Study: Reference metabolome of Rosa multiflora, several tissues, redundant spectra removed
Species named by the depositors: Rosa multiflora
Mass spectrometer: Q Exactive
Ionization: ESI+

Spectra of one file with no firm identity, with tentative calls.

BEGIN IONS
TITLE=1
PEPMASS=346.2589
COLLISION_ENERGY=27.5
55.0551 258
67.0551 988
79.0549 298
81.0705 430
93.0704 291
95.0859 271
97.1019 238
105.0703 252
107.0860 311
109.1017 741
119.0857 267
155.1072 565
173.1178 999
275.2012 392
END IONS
Ion C18H36NO5+, likely [M+NH4]+ of C18H32O5; structure open. Class: Fatty Acyls.
Annotated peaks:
  55.0551: C4H7+
  67.0551: C5H7+
  79.0549: C6H7+
  81.0705: C6H9+
  93.0704: C7H9+
  95.0859: C7H11+
  97.1019: C7H13+
  105.0703: C8H9+
  107.0860: C8H11+
  109.1017: C8H13+
  119.0857: C9H11+
  155.1072: C9H15O2+
  173.1178: C9H17O3+
  275.2012: C18H27O2+ loss of H9NO3

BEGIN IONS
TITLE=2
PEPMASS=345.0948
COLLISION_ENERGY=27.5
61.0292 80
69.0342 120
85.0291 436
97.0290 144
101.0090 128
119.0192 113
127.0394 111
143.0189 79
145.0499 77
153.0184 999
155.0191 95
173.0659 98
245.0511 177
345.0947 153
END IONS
Fragments with one fitting formula: 145.0499 C6H9O4+, 127.0394 C6H7O3+, 97.0290 C5H5O2+, 85.0291 C4H5O2+.

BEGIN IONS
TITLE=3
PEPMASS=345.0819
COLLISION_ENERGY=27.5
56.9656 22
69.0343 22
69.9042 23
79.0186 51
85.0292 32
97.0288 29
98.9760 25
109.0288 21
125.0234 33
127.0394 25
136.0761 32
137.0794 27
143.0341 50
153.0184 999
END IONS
[M+H]+ of C14H16O10; best candidate, uncertain: Theogallin, O=C(OC1CC(O)(C(=O)O)CC(O)C1O)c1cc(O)c(O)c(O)c1. Class: Organooxygen compounds.
Annotated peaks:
  79.0186: C5H3O+
  143.0341: C6H7O4+
  153.0184: C7H5O4+
Ranked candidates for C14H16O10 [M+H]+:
  Theogallin, O=C(OC1CC(O)(C(=O)O)CC(O)C1O)c1cc(O)c(O)c(O)c1 (69%)
  4-O-Galloylquinic acid, O=C(OC1C(O)CC(O)(C(=O)O)CC1O)c1cc(O)c(O)c(O)c1 (11%)
  O=C(OC1(C(=O)O)CC(O)C(O)C(O)C1)c1cc(O)c(O)c(O)c1 (10%)
  O=C(O)C1(O)CC(O)C(O)C(O)(C(=O)c2cc(O)c(O)c(O)c2)C1 (4%)
  none of these (6%)

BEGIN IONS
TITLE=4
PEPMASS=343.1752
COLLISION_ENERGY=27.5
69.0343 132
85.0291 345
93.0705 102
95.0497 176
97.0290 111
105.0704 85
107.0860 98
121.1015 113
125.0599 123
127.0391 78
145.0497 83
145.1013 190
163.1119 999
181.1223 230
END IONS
Ion C17H27O7+, likely [M+H]+ of C17H26O7; structure open.
Annotated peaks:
  69.0343: C4H5O+
  85.0291: C4H5O2+
  93.0705: C7H9+
  95.0497: C6H7O+
  97.0290: C5H5O2+
  105.0704: C8H9+
  107.0860: C8H11+
  121.1015: C9H13+
  125.0599: C7H9O2+
  127.0391: C6H7O3+
  145.0497: C6H9O4+
  145.1013: C11H13+
  163.1119: C11H15O+
  181.1223: C11H17O2+
Ranked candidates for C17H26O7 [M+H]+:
  Jasmolone glucoside, CCC=CCC1=C(C)C(OC2OC(CO)C(O)C(O)C2O)CC1=O (13%)
  none of these (87%)

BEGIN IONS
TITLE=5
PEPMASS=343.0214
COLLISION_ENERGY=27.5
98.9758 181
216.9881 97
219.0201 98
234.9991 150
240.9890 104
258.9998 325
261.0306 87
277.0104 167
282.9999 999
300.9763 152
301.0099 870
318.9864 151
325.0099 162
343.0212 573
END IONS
Likely metal adduct ion.

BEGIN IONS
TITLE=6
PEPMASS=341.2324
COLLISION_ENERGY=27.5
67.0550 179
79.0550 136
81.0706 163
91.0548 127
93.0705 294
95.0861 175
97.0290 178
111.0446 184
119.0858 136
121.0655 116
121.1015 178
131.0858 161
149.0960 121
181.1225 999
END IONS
Ion C19H33O5+, likely [M+H]+ of C19H32O5; structure open.
Annotated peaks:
  67.0550: C5H7+
  79.0550: C6H7+
  81.0706: C6H9+
  91.0548: C7H7+
  93.0705: C7H9+
  95.0861: C7H11+
  97.0290: C5H5O2+
  111.0446: C6H7O2+
  119.0858: C9H11+
  121.0655: C8H9O+
  121.1015: C9H13+
  131.0858: C10H11+
  149.0960: C10H13O+
  181.1225: C11H17O2+

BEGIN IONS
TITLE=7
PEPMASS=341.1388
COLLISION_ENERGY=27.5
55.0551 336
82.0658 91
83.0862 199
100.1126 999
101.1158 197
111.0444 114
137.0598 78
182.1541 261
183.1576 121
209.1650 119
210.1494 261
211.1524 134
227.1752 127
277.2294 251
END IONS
Fragments with one fitting formula: 111.0444 C6H7O2+, 100.1126 C6H14N+, 83.0862 C6H11+, 82.0658 C5H8N+.

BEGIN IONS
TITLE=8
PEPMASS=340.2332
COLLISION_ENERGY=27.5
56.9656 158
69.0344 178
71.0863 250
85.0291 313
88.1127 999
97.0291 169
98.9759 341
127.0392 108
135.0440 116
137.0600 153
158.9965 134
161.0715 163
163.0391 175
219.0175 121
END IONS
Fragments with one fitting formula: 127.0392 C6H7O3+, 97.0291 C5H5O2+, 88.1127 C5H14N+, 85.0291 C4H5O2+.

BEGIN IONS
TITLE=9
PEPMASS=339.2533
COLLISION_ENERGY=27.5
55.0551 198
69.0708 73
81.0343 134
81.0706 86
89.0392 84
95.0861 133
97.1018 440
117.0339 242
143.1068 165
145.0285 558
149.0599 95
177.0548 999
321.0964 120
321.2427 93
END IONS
Ion formula C20H35O4+; adduct and structure open.

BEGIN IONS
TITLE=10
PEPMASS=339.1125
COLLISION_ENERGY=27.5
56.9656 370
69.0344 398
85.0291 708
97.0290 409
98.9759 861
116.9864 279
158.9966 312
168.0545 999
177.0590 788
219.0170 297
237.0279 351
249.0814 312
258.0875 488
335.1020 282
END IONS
Likely calcium adduct ion: CaC16H22NO3Na+.

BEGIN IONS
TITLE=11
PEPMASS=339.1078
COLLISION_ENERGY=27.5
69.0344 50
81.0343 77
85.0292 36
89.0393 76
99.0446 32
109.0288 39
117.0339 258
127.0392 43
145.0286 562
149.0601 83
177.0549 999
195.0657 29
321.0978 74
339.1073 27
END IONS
Tentatively HY-N2723, COc1cc(C=CC(=O)OCC2OC(O)C(O)C(O)C2O)ccc1O or a related isomer (C16H20O9, [M+H-H2O]+).
Annotated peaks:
  69.0344: C4H5O+
  81.0343: C5H5O+
  89.0393: C7H5+
  117.0339: C8H5O+
  127.0392: C6H7O3+
  145.0286: C9H5O2+
  149.0601: C9H9O2+
  177.0549: C10H9O3+
  321.0978: C16H17O7+ loss of H2O
  339.1073: precursor
Ranked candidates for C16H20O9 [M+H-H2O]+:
  HY-N2723, COc1cc(C=CC(=O)OCC2OC(O)C(O)C(O)C2O)ccc1O (19%)
  Feruloyl Hexoside, COc1cc(C=CC(=O)OC2OC(CO)C(O)C(O)C2O)ccc1O (14%)
  none of these (67%)

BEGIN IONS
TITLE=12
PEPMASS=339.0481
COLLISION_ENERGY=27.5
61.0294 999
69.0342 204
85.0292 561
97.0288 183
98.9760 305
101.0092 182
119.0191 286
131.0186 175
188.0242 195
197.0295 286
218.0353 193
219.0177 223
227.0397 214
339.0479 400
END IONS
Fragments with one fitting formula: 97.0288 C5H5O2+.

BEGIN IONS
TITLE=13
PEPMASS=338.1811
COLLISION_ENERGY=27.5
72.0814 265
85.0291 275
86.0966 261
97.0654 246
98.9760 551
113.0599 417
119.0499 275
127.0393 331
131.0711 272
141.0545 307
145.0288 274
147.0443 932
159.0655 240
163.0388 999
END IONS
Tentative composition C14H28NO8+.
Annotated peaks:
  72.0814: C4H10N+
  85.0291: C4H5O2+
  86.0966: C5H12N+
  97.0654: C6H9O+
  113.0599: C6H9O2+
  119.0499: C8H7O+
  127.0393: C6H7O3+
  131.0711: C6H11O3+
  141.0545: C7H9O3+
  145.0288: C9H5O2+
  147.0443: C9H7O2+
  159.0655: C7H11O4+
  163.0388: C9H7O3+

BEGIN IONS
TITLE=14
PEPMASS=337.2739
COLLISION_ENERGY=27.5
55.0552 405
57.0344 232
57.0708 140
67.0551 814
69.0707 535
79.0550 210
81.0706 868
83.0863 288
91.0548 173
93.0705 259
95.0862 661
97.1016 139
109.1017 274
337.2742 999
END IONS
Probably MG 18:2, C21H38O4, as [M+H-H2O]+.
Annotated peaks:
  55.0552: C4H7+
  57.0344: C3H5O+
  57.0708: C4H9+
  67.0551: C5H7+
  69.0707: C5H9+
  79.0550: C6H7+
  81.0706: C6H9+
  83.0863: C6H11+
  91.0548: C7H7+
  93.0705: C7H9+
  95.0862: C7H11+
  97.1016: C7H13+
  109.1017: C8H13+
  337.2742: precursor

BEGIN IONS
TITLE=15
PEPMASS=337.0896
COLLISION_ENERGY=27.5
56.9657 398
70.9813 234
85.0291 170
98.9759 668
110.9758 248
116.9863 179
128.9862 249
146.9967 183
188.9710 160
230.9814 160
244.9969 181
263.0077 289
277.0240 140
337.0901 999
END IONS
Likely calcium adduct ion: CaC8H22N2O8Na+.

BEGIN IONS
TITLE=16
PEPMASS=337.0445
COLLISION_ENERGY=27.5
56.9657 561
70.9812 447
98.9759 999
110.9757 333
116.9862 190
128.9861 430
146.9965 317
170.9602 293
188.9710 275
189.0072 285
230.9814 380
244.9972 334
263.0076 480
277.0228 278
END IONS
Likely calcium adduct ion: CaC10H17O10+.

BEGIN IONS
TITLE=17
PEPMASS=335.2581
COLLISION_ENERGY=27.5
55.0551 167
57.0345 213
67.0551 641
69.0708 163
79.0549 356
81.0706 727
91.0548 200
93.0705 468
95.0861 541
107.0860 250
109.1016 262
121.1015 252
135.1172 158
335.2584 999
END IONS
A weak lead: MG 18:3, C21H36O4, [M+H-H2O]+.
Annotated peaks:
  55.0551: C4H7+
  57.0345: C3H5O+
  67.0551: C5H7+
  69.0708: C5H9+
  79.0549: C6H7+
  81.0706: C6H9+
  91.0548: C7H7+
  93.0705: C7H9+
  95.0861: C7H11+
  107.0860: C8H11+
  109.1016: C8H13+
  121.1015: C9H13+
  135.1172: C10H15+
  335.2584: precursor

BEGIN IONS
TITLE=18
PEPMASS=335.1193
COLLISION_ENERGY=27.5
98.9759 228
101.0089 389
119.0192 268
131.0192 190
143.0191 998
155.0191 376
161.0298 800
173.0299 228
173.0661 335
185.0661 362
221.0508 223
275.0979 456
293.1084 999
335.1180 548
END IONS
Losses from the precursor: C2H2O to 293.1084, C2H4O2 to 275.0979, C6H10O5 to 173.0661.

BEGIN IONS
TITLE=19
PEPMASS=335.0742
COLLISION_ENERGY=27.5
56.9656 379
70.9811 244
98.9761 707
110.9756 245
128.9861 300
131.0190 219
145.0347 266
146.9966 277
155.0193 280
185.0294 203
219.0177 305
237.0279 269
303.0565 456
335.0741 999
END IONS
Unknown.

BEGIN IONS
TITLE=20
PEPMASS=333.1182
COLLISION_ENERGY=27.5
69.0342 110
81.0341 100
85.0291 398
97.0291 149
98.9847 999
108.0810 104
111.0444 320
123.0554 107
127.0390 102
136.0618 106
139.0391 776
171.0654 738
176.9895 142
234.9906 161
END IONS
Ion C14H21O9+, likely [M+H]+ of C14H20O9; structure open. Class: Organooxygen compounds.
Annotated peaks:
  69.0342: C4H5O+
  81.0341: C5H5O+
  85.0291: C4H5O2+
  97.0291: C5H5O2+
  111.0444: C6H7O2+
  127.0390: C6H7O3+
  139.0391: C7H7O3+
  171.0654: C8H11O4+

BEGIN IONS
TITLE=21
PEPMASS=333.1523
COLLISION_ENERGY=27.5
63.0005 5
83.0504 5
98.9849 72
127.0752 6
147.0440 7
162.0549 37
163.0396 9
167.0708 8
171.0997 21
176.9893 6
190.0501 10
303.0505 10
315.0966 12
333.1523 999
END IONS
Losses from the precursor: C6H10O5 to 171.0997. Fragments with one fitting formula: 167.0708 C9H11O3+, 127.0752 C7H11O2+.

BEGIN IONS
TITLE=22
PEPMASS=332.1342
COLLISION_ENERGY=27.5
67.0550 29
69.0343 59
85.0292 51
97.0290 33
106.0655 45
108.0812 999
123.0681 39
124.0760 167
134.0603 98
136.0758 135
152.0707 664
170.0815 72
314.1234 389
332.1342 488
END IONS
Tentatively Pyridoxine + O-Hex, Cc1ncc(COC2OC(CO)C(O)C(O)C2O)c(CO)c1O or a related isomer (C14H21NO8, [M+H]+). Class: Pyridines and derivatives.
Annotated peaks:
  69.0343: C4H5O+
  85.0292: C4H5O2+
  106.0655: C7H8N+
  108.0812: C7H10N+
  124.0760: C7H10NO+
  134.0603: C8H8NO+
  136.0758: C8H10NO+
  152.0707: C8H10NO2+
  170.0815: C8H12NO3+
  314.1234: C14H20NO7+ loss of H2O
  332.1342: precursor
Ranked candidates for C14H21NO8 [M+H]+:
  Pyridoxine + O-Hex, Cc1ncc(COC2OC(CO)C(O)C(O)C2O)c(CO)c1O (24%)
  Cc1ncc(COCC2OC(O)C(O)C(O)C2O)c(CO)c1O (6%)
  Cc1ncc(COC2(CO)OC(CO)C(O)C2O)c(CO)c1O (4%)
  none of these (66%)

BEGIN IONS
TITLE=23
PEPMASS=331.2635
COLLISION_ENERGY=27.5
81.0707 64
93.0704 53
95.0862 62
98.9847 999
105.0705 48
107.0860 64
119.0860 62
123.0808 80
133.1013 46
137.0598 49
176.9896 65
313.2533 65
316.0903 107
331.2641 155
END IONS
Ion C22H35O2+, likely [M+H]+ of C22H34O2; structure open. Much of the strong signal is not assigned to this ion.

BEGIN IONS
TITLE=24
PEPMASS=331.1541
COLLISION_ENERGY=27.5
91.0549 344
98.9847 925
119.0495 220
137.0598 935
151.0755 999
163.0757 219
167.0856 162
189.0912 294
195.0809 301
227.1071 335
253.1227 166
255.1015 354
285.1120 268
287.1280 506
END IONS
Ion C19H23O5+, likely [M+H]+ of C19H22O5; structure open.
Annotated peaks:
  91.0549: C7H7+
  119.0495: C8H7O+
  137.0598: C8H9O2+
  151.0755: C9H11O2+
  163.0757: C10H11O2+
  167.0856: C13H11+
  189.0912: C12H13O2+
  195.0809: C14H11O+
  227.1071: C15H15O2+
  253.1227: C17H17O2+ loss of C2H6O3
  255.1015: C16H15O3+ loss of C3H8O2
  285.1120: C17H17O4+ loss of C2H6O
  287.1280: C17H19O4+ loss of C2H4O

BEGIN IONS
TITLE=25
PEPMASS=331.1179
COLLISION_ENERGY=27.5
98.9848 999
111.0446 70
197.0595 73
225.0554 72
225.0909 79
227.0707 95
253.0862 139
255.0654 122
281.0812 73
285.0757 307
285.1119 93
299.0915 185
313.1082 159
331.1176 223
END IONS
Ion formula C18H19O6+; adduct and structure open.

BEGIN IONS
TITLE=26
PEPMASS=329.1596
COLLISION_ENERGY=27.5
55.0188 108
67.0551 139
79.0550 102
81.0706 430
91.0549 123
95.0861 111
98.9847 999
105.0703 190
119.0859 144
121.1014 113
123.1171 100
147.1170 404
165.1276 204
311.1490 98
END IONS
Ion C16H25O7+, likely [M+H]+ of C16H24O7; structure open.
Annotated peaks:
  55.0188: C3H3O+
  67.0551: C5H7+
  79.0550: C6H7+
  81.0706: C6H9+
  91.0549: C7H7+
  95.0861: C7H11+
  105.0703: C8H9+
  119.0859: C9H11+
  121.1014: C9H13+
  123.1171: C9H15+
  147.1170: C11H15+
  165.1276: C11H17O+
  311.1490: C16H23O6+ loss of H2O

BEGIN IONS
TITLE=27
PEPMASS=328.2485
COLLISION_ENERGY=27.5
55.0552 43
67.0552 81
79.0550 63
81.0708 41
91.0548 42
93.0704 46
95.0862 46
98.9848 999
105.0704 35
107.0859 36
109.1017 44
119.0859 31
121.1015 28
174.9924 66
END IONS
Ion C18H34NO4+, likely [M+NH4]+ of C18H30O4; structure open. Much of the strong signal is not assigned to this ion.

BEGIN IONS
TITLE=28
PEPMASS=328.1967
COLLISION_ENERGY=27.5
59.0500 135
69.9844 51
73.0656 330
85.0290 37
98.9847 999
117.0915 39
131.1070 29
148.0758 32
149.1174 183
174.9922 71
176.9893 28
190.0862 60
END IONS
Ion C13H30NO8+, likely [M+NH4]+ of C13H26O8; structure open. Much of the strong signal is not assigned to this ion.

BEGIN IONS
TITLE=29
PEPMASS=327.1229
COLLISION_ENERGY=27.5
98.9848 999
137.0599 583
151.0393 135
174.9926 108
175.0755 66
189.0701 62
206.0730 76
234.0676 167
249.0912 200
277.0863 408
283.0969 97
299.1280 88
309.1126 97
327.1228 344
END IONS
Ion formula C19H19O5+; adduct and structure open.
Annotated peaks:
  137.0599: C8H9O2+
  151.0393: C8H7O3+
  175.0755: C11H11O2+
  189.0701: C15H9+
  234.0676: C16H10O2+•
  249.0912: C17H13O2+ loss of C2H6O3
  277.0863: C18H13O3+ loss of CH6O2
  283.0969: C17H15O4+ loss of C2H4O
  299.1280: C18H19O4+ loss of CO
  309.1126: C19H17O4+ loss of H2O
  327.1228: precursor
